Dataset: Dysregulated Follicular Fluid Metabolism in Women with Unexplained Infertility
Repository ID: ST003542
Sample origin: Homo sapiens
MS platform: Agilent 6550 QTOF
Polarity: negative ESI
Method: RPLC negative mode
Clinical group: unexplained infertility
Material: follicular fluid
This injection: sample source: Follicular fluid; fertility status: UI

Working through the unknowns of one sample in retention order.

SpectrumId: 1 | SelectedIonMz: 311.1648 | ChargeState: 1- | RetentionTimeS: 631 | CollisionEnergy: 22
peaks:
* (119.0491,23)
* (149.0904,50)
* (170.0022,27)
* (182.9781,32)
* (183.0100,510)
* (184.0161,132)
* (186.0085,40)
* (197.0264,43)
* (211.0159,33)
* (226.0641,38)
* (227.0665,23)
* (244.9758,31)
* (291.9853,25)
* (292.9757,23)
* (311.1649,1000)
Tentative formulas, best first: C17H27O3S-, score 0.10. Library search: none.

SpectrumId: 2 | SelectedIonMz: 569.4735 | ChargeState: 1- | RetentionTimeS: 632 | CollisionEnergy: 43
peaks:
* (118.9900,86)
* (125.0943,115)
* (141.1249,94)
* (168.0404,91)
* (225.2204,621) <C15H29O->
* (253.2142,304) <C16H29O2->
* (269.2045,122)
* (271.2240,306) <C16H31O3->
* (279.2290,192) <C18H31O2->
* (281.2468,104) <C18H33O2->
* (284.2654,257)
* (293.2069,136)
* (295.2255,378) <C18H31O3->
* (297.2402,191) <C18H33O3->
* (298.2413,180)
* (313.2350,148) <C18H33O4->
* (315.2504,1000) <C18H35O4->
* (316.2536,216)
* (525.4817,118) <C33H65O4- (CO2 lost)>
* (551.4633,155) <C34H63O5- (H2O lost)>
* (555.4382,119)
* (569.4707,279) <precursor>
Ion formula probably C34H65O6-. A better scan would help confirm this.

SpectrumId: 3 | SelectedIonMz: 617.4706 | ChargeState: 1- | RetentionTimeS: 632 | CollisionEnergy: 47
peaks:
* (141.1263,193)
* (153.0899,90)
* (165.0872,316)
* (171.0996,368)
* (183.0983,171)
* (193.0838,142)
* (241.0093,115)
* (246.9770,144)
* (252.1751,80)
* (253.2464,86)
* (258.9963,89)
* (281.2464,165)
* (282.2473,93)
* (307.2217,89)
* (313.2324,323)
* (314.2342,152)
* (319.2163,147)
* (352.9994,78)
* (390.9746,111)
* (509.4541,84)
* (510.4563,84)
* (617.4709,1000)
Ion formula probably C36H66NaO6-. Another ion of the same compound would help confirm this.

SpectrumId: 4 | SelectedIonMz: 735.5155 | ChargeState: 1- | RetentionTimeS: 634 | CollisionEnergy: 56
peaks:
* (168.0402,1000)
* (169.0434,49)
Ion formula probably C39H77ClN2O6P-.

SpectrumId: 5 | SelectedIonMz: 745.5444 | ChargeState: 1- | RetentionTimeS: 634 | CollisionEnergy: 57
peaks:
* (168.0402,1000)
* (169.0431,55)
Ion formula probably C40H78N2O8P-. Another ion of the same compound would help confirm this.

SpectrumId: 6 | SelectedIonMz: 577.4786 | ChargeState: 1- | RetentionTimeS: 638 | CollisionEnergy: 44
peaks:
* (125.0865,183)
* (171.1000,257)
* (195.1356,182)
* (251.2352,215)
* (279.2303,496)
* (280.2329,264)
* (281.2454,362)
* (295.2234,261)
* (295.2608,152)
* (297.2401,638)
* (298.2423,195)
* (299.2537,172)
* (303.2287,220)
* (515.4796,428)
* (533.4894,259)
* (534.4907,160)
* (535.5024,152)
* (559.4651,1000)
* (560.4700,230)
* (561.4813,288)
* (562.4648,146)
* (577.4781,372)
Ion formula probably C36H65O5-. A better scan would help confirm this.

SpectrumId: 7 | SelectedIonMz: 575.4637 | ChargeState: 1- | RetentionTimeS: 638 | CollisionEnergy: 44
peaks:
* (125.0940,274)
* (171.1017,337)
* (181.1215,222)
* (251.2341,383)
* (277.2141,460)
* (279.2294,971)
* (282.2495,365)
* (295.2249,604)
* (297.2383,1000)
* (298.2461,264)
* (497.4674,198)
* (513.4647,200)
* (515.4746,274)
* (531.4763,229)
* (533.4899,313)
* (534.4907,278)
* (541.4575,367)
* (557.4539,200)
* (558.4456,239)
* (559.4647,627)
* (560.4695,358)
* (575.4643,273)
Ion formula probably C36H63O5-. A better scan would help confirm this. Much of the strong signal is not assigned to this ion.

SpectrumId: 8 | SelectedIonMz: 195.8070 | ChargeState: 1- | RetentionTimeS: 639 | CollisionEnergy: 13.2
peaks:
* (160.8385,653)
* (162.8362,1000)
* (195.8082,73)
Likely inorganic or metal-containing ion.

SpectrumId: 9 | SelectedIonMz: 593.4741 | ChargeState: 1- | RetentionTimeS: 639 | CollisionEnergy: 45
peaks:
* (155.1425,117) <C10H19O->
* (251.2361,158) <C17H31O->
* (277.2156,93) <C18H29O2->
* (279.2051,109)
* (279.2297,758) <C18H31O2->
* (280.2329,159)
* (281.2450,326) <C18H33O2->
* (295.2247,192) <C18H31O3->
* (297.2402,1000) <C18H33O3->
* (298.2441,125)
* (313.2346,279) <C18H33O4->
* (315.2496,702) <C18H35O4->
* (316.2533,240)
* (531.4697,117)
* (557.4514,116) <C36H61O4- (2 H2O lost)>
* (559.4644,120)
* (560.4649,94)
* (575.4619,103) <C36H63O5- (H2O lost)>
* (576.4632,137)
* (577.4758,300)
* (578.4845,146)
* (593.4743,156) <precursor>
Ion formula probably C36H65O6-. Another ion of the same compound would help confirm this.

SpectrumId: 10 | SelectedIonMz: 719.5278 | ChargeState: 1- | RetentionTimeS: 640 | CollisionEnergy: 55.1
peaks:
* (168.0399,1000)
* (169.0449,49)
Ion formula probably C38H76N2O8P-. Another ion of the same compound would help confirm this.

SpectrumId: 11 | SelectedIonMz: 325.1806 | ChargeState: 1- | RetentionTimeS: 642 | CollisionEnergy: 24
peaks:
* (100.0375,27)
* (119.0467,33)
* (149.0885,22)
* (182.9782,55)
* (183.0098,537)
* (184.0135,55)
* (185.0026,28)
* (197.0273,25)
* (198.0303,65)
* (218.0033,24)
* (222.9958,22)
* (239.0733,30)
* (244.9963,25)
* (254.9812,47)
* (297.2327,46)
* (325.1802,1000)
Probably not a sample metabolite as such: iron adduct ion, FeC12H33N2O4-.

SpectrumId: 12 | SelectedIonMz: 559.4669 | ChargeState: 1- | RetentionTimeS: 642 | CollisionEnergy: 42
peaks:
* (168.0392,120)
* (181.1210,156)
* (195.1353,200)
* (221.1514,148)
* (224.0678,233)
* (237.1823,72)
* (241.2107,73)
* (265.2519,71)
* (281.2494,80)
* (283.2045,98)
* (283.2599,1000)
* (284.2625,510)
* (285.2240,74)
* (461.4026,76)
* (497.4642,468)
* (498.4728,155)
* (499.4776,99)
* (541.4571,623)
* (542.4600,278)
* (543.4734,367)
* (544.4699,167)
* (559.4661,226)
Mass differences fit H2O to 541.4571. No confident formula. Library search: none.

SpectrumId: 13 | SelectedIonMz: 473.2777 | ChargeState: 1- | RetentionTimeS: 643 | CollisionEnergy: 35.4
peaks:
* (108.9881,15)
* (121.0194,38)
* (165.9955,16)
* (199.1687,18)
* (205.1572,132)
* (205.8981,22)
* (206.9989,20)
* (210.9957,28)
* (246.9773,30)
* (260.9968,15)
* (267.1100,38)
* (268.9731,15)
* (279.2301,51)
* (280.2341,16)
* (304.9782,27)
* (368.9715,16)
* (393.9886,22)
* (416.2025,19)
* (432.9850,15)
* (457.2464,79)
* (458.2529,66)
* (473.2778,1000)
Ion formula probably C28H42O4P-.

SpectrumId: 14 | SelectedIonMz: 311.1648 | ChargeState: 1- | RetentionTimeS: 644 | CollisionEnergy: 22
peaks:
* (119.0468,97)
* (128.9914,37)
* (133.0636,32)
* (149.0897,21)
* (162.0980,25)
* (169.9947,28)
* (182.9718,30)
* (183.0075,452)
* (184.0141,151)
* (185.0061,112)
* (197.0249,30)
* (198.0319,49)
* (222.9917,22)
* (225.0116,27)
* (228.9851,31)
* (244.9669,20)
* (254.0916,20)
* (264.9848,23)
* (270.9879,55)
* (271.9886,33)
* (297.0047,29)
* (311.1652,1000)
Tentative formulas, best first: C20H23O3-, score 0.16. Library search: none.

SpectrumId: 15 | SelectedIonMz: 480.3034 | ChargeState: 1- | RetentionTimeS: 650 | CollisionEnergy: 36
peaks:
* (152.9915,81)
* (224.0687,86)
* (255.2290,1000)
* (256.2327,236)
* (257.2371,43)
Ion formula probably C23H47NO7P-. Much of the strong signal is not assigned to this ion.
